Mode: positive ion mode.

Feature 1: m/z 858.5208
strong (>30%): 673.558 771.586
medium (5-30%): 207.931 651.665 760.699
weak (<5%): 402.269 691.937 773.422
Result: The ion is C46H78NNaO10P+. This scan alone may not settle the call. Some main peaks are unassigned, so the spectrum may be mixed. Retention time: 51.0 min.

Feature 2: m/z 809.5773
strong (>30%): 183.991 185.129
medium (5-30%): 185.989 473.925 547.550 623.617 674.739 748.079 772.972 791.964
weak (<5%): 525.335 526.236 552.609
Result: Ion formula probably C45H82N2O8P+. Retention time: 51.3 min.

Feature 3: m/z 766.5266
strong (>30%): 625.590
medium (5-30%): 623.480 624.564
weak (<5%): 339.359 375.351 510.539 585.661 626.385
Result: The ion is C43H75NO8P+. What was isolated is the M+2 isotope of that ion. Retention time: 51.9 min.

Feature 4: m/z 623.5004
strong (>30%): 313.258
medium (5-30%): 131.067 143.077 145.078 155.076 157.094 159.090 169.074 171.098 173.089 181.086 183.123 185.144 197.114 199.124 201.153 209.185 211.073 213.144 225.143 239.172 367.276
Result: The ion is C41H67O4+. This scan alone may not settle the call. Some main peaks are unassigned, so the spectrum may be mixed. Retention time: 51.9 min.

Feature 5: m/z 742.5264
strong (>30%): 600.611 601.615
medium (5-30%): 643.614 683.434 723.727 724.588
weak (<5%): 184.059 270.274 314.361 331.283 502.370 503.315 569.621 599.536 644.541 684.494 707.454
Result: Ion formula probably C41H75NO8P+. What was isolated is the M+2 isotope of that ion. Retention time: 52.7 min.

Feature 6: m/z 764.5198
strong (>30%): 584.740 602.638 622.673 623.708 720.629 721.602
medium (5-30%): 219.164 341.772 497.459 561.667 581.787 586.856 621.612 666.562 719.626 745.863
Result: Ion formula probably C43H75NO8P+. Some main peaks are unassigned, so the spectrum may be mixed. Retention time: 52.9 min.

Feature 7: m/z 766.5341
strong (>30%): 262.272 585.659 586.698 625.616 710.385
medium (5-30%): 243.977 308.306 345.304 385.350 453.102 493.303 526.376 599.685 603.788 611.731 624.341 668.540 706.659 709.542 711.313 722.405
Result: The ion is C43H77NO8P+. This scan alone may not settle the call. Retention time: 53.0 min.

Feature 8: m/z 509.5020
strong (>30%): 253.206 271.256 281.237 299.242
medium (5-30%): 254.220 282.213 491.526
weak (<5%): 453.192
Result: The ion is C32H65N2O2+. This scan alone may not settle the call. Retention time: 53.6 min.

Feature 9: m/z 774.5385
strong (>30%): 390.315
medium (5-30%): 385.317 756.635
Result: The ion is C45H77NO7P+. This scan alone may not settle the call. Confidence 0.96. Retention time: 54.3 min.
Assigned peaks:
- 390.315: C28H40N+

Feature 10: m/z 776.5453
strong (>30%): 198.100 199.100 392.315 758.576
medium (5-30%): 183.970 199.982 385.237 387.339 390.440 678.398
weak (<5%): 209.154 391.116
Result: Ion formula probably C45H77NO7P+. What was isolated is the M+2 isotope of that ion. Confidence 0.58. Retention time: 54.4 min.

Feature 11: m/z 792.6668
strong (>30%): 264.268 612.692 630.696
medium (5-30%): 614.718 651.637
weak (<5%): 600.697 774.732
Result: Ion formula probably C48H90NO7+. Some main peaks are unassigned, so the spectrum may be mixed. Retention time: 55.0 min.

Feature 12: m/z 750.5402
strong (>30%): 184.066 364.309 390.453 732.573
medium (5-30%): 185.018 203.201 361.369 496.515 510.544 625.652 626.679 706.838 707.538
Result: The ion is C43H77NO7P+. This scan alone may not settle the call. Retention time: 55.0 min.

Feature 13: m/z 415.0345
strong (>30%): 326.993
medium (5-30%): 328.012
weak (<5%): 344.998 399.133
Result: Reads as inorganic or metal-containing ion. This scan alone may not settle the call. Confidence 0.78. Retention time: 55.2 min.

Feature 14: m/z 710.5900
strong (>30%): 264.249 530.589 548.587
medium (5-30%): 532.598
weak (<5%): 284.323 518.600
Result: Ion formula probably C42H80NO7+. This scan alone may not settle the call. Retention time: 55.4 min.

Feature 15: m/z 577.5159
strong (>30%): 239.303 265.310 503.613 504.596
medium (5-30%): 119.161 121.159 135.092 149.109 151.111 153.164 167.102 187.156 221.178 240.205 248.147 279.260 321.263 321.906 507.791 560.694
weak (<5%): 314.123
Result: The ion is C37H69O4+. This scan alone may not settle the call. Retention time: 55.4 min.

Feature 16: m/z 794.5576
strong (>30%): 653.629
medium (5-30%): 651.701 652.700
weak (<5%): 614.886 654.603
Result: Ion formula probably C45H79NO8P+. What was isolated is the M+2 isotope of that ion. Retention time: 55.5 min.

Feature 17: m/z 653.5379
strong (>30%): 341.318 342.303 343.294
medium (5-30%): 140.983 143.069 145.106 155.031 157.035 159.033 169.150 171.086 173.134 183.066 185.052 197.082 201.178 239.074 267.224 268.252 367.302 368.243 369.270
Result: Ion formula probably C43H71O4+. What was isolated is the M+2 isotope of that ion. Retention time: 55.7 min.

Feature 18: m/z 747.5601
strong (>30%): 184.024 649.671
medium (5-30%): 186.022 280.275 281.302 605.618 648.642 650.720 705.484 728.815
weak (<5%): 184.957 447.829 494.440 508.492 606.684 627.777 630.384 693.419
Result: Ion formula probably C40H80N2O8P+. This scan alone may not settle the call. Retention time: 56.0 min.

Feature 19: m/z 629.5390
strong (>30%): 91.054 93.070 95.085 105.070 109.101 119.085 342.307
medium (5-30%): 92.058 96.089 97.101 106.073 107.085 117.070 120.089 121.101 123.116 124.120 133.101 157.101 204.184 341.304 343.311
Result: Low-mass fragments fit 157.101 C12H13+, 133.101 C10H13+, 123.116 C9H15+, 121.101 C9H13+, 119.085 C9H11+, 117.070 C9H9+, 109.101 C8H13+, 107.085 C8H11+, 105.070 C8H9+, 97.101 C7H13+, 95.085 C7H11+, 93.070 C7H9+, 91.054 C7H7+. No confident formula. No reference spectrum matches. Retention time: 56.3 min.

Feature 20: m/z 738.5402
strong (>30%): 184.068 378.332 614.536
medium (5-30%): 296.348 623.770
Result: The ion is C42H77NO7P+. This scan alone may not settle the call. Retention time: 56.4 min.

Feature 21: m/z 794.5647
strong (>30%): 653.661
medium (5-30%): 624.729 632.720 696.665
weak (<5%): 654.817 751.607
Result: The ion is C45H81NO8P+. This scan alone may not settle the call. Some main peaks are unassigned, so the spectrum may be mixed. Retention time: 56.5 min.

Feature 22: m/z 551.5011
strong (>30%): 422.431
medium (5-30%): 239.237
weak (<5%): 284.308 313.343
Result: Ion formula probably C35H67O4+. Retention time: 56.6 min.

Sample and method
Species: Mus musculus
Acquired on: LTQ Orbitrap Velos
Study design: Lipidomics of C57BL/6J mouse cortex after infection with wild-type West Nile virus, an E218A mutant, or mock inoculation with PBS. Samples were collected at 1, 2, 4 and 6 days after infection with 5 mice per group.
Sample: method: LC-MS/MS lipidomics, positive mode, C18 150 mm; treatment: West Nile virus E218A mutant; material: brain cortex; extract: MPLEx chloroform/methanol, lipid phase; strain: C57BL/6J; time: 6 days
Dataset: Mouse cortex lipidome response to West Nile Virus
